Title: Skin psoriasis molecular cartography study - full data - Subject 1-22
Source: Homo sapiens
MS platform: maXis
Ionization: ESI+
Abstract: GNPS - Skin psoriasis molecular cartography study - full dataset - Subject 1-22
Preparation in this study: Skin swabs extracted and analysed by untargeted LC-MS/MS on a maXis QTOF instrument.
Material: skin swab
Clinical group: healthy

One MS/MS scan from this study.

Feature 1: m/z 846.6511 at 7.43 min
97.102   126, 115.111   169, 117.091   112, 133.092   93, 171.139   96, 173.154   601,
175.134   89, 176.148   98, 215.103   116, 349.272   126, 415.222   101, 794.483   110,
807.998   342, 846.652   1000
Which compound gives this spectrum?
Ion formula probably C43H92NO14+. This ion alone may not settle the call.
